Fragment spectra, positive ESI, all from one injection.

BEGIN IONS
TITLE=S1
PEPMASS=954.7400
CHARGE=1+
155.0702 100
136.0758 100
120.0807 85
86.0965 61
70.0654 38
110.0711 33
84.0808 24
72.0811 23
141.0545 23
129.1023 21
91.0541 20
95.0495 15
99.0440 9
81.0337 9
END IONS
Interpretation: Fragments with one fitting formula: 136.0758 C8H10NO+, 129.1023 C6H13N2O+, 120.0807 C8H10N+, 110.0711 C5H8N3+, 95.0495 C6H7O+, 91.0541 C7H7+, 86.0965 C5H12N+, 84.0808 C5H10N+, 81.0337 C5H5O+, 72.0811 C4H10N+, 70.0654 C4H8N+. No formula scored well. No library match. RT 4.6 min.

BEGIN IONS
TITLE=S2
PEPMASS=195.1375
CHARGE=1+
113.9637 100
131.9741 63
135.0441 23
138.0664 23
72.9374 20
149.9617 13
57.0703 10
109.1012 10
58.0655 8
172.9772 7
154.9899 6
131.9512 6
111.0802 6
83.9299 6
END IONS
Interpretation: Ion formula C12H19O2+; adduct and structure open. This scan alone may not settle the call. Some main peaks are unassigned, so the spectrum may be mixed. RT 4.7 min.

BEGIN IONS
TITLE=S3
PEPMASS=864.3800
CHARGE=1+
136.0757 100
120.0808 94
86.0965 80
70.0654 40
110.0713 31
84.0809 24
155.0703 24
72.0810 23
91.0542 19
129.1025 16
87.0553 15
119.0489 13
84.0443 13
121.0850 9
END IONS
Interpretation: Fragments with one fitting formula: 129.1025 C6H13N2O+, 120.0808 C8H10N+, 91.0542 C7H7+, 87.0553 C3H7N2O+, 86.0965 C5H12N+, 84.0809 C5H10N+, 84.0443 C4H6NO+, 72.0810 C4H10N+, 70.0654 C4H8N+. No formula scored well. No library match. RT 4.9 min.

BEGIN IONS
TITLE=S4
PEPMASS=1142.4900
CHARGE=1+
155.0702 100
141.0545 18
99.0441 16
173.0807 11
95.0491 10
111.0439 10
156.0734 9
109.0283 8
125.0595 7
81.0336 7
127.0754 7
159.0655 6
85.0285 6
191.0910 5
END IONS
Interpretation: Fragments with one fitting formula: 99.0441 C5H7O2+, 85.0285 C4H5O2+, 81.0336 C5H5O+. No formula scored well. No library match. RT 5.0 min.

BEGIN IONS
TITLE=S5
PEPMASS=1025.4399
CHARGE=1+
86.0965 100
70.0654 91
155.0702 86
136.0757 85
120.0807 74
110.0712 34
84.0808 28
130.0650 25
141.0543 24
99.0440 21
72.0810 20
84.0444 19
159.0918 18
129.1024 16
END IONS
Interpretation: Fragments with one fitting formula: 159.0918 C10H11N2+, 130.0650 C9H8N+, 129.1024 C6H13N2O+, 120.0807 C8H10N+, 110.0712 C5H8N3+, 86.0965 C5H12N+, 84.0808 C5H10N+, 84.0444 C4H6NO+, 72.0810 C4H10N+, 70.0654 C4H8N+. No formula scored well. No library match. RT 5.1 min.

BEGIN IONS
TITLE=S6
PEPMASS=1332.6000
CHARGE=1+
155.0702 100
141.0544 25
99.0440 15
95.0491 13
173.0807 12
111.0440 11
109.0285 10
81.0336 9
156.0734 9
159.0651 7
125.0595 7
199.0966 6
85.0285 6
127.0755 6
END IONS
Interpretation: Fragments with one fitting formula: 127.0755 C7H11O2+, 109.0285 C6H5O2+, 85.0285 C4H5O2+, 81.0336 C5H5O+. No formula scored well. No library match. RT 5.3 min.

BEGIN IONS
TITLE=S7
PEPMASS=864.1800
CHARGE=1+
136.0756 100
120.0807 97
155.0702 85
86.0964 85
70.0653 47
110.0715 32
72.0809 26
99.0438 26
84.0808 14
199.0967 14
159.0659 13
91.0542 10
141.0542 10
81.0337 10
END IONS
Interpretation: Fragments with one fitting formula: 120.0807 C8H10N+, 91.0542 C7H7+, 86.0964 C5H12N+, 84.0808 C5H10N+, 81.0337 C5H5O+, 72.0809 C4H10N+, 70.0653 C4H8N+. No formula scored well. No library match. RT 5.4 min.

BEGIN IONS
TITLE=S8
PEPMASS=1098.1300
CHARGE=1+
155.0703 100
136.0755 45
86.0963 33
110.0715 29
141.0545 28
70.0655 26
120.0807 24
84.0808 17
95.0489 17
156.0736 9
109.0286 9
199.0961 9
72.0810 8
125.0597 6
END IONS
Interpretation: Fragments with one fitting formula: 155.0703 C8H11O3+, 120.0807 C8H10N+, 109.0286 C6H5O2+, 86.0963 C5H12N+, 84.0808 C5H10N+, 72.0810 C4H10N+, 70.0655 C4H8N+. No formula scored well. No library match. RT 5.6 min.

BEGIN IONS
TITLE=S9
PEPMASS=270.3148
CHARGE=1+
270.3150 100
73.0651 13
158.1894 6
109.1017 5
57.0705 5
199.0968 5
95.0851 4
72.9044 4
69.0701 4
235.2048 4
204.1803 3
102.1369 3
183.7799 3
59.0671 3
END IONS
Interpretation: Tentative composition C18H40N+. RT 5.8 min.

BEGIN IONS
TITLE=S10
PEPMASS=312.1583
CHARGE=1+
227.0702 100 C14H11O3+ (*C(=O)C=CC=CC=Cc1ccc2c(c1)OCO2)
169.0648 54 C12H9O+
112.0756 52 C6H10NO+ (*C(=O)N1CCCCC1)
199.0753 20 C13H11O2+ (*C=CC=CC=Cc1ccc2c(c1)OCO2)
141.0698 20 C11H9+
312.1586 19 C19H22NO3+ precursor
197.0596 19 C13H9O2+
69.0702 15 C5H9+
131.0489 9 C9H7O+
86.0965 8 C5H12N+ (*N1CCCCC1)
266.9105 8
248.9007 7
228.0735 7
84.0808 7 C5H10N+ tetrahydropyridinium (piperidine type)
END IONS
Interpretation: Likely Piperettine, O=C(C=CC=CC=Cc1ccc2c(c1)OCO2)N1CCCCC1 (C19H21NO3, [M+H]+). Estimated probability 0.72. RT 5.8 min.
Structure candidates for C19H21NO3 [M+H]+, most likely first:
Piperettine, O=C(C=CC=CC=Cc1ccc2c(c1)OCO2)N1CCCCC1: 0.72
something else: 0.28

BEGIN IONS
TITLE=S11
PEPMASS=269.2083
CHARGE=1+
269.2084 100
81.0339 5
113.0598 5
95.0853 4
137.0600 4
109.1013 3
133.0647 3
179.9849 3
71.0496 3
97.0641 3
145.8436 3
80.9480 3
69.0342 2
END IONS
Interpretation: Ion formula C14H30NaO3+; adduct and structure open. Another ion of the same compound would help confirm this. RT 5.8 min.

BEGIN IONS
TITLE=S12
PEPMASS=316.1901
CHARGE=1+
135.0441 100 C8H7O2+
86.0965 89 C5H12N+ (*N1CCCCC1)
316.1906 59 C19H26NO3+ precursor
151.1118 27 C10H15O+
112.0758 22 C6H10NO+ (*C(=O)N1CCCCC1)
231.1013 12 C14H15O3+ (*C(=O)CCCCC=Cc1ccc2c(c1)OCO2)
194.1541 12 C12H20NO+ (*C=CCCCCC(=O)N1CCCCC1)
213.0916 12 C14H13O2+
69.0700 11 C5H9+
84.0809 7 C5H10N+ tetrahydropyridinium (piperidine type)
149.0599 7 C9H9O2+ (*C=Cc1ccc2c(c1)OCO2)
81.0701 7 C6H9+
168.1384 7 C10H18NO+ (*CCCCC(=O)N1CCCCC1)
71.0859 6 C5H11+
END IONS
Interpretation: Likely piperettine, O=C(CCCCC=Cc1ccc2c(c1)OCO2)N1CCCCC1 (C19H25NO3, [M+H]+). Estimated probability 0.79. RT 5.9 min.
Structure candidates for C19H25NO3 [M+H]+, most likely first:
piperettine, O=C(CCCCC=Cc1ccc2c(c1)OCO2)N1CCCCC1: 0.79
something else: 0.21

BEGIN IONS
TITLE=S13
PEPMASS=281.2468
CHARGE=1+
133.0647 100
95.0853 51 C7H11+
83.0856 42 C6H11+
69.0703 36 C5H9+
81.0701 31 C6H9+
97.1012 28 C7H13+
57.0704 26 C4H9+
71.0858 15 C5H11+
55.0547 13 C4H7+
245.2282 12
123.1166 12 C9H15+
67.0545 10 C5H7+
109.1009 10 C8H13+
97.0647 9 C6H9O+
END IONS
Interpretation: Ion formula C18H33O2+; adduct and structure open. Estimated probability 1.00. RT 5.9 min.

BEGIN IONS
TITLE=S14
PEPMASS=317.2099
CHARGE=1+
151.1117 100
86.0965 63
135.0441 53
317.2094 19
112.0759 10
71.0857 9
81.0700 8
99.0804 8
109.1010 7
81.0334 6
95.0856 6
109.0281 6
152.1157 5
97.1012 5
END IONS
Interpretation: Fragments with one fitting formula: 112.0759 C6H10NO+, 109.1010 C8H13+, 97.1012 C7H13+, 95.0856 C7H11+, 86.0965 C5H12N+, 81.0700 C6H9+, 71.0857 C5H11+. No formula scored well. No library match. RT 5.9 min.

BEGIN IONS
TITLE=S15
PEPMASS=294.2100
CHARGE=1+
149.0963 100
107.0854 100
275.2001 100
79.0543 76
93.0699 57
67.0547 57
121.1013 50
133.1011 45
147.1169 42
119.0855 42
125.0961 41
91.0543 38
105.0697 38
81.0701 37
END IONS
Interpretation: Fragments with one fitting formula: 93.0699 C7H9+, 91.0543 C7H7+, 81.0701 C6H9+, 79.0543 C6H7+, 67.0547 C5H7+. No formula scored well. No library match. RT 6.1 min.

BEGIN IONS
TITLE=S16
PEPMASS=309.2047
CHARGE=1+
89.0597 100
115.0389 58 C5H7O3+
85.0285 55 C4H5O2+
151.0965 54 C6H15O4+
221.1172 53 C13H17O3+ (C5H12O lost)
57.0703 25 C4H9+
71.0858 25 C5H11+
133.0858 22
85.1012 20 C6H13+
175.1116 20 C12H15O+
291.2518 11
193.1224 10 C12H17O2+
253.1434 8 C14H21O4+ (C4H8 lost)
87.0441 8 C4H7O2+
END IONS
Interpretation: Ion C18H29O4+, likely [M+H]+ of C18H28O4; structure open. Estimated probability 0.83. RT 6.2 min.

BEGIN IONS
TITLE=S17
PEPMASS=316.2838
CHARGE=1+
106.0862 100 C4H12NO2+
88.0758 39 C4H10NO+
255.2318 21 C16H31O2+ (C2H7NO lost)
316.2849 10 C18H38NO3+ precursor
70.0655 10 C4H8N+
84.9596 6
232.9276 6
88.0461 5
120.0353 5
136.1759 5
END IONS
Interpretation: Likely N,N-bis(2-hydroxyethyl)tetradecanamide, CCCCCCCCCCCCCC(=O)N(CCO)CCO or a close isomer (C18H37NO3, [M+H]+). Estimated probability 0.72. RT 6.3 min.
Structure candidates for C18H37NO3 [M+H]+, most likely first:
N,N-bis(2-hydroxyethyl)tetradecanamide, CCCCCCCCCCCCCC(=O)N(CCO)CCO: 0.72
something else: 0.28

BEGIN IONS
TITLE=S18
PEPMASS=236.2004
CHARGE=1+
236.2009 100 C15H26NO+ precursor
57.0704 12 C4H9+
172.9765 11
216.1370 11
69.0701 8 C5H9+
81.0701 8 C6H9+
190.9868 7
95.0489 7 C6H7O+
83.0491 7 C5H7O+
179.1066 7
67.9981 5
END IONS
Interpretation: Tentative composition C15H26NO+. Estimated probability 0.80. RT 6.3 min.

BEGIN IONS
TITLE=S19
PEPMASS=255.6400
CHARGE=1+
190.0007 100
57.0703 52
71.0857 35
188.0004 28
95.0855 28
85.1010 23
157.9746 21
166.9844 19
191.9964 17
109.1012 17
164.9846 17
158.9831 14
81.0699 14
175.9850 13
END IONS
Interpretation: No formula scored well. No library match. RT 7.5 min.

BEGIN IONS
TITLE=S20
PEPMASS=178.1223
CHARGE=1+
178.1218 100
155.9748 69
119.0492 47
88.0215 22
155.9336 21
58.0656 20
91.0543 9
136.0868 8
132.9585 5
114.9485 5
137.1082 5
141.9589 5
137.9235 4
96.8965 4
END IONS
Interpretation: Ion formula C11H16NO+; adduct and structure open. RT 8.2 min.

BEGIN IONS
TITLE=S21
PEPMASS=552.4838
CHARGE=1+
89.0598 100
133.0860 37
71.0858 21 C5H11+
57.0704 18 C4H9+
85.1013 18 C6H13+
177.1123 12
283.1764 8 C12H27O7+
535.4568 7 C30H63O7+ (NH3 lost)
73.0651 4 C4H9O+
341.3425 3
END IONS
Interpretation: [M+NH4]+ of C30H62O7; a weak lead is CCCCCCCCCCCCCCCCCCOCCOCCOCCOCCOCCOCCO or something close to it. Likely class: Organooxygen compounds. Estimated probability 0.67. RT 9.0 min.
Structure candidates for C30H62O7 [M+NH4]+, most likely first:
CCCCCCCCCCCCCCCCCCOCCOCCOCCOCCOCCOCCO: 0.67
something else: 0.33

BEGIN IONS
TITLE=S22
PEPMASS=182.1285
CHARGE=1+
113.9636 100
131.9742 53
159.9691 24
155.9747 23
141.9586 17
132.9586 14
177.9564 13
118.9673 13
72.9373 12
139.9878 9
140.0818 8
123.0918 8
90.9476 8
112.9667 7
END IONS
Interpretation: Tentative composition C9H16N3O+. Another ion of the same compound would help confirm this. Some main peaks are unassigned, so the spectrum may be mixed. RT 11.8 min.

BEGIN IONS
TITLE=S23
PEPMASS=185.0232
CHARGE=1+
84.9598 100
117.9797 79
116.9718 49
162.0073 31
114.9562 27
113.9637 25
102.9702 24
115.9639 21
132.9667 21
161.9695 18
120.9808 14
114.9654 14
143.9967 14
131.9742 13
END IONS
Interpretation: Reads as inorganic or metal-containing ion. Estimated probability 0.80. RT 12.0 min.

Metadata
Species: Homo sapiens
MS platform: Q Exactive
Preparation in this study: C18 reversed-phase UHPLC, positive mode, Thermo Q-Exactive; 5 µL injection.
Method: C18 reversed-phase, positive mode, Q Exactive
Time: 19:00
Title: SEED - - part 1 Jan 2018
Keywords: SEED, Human
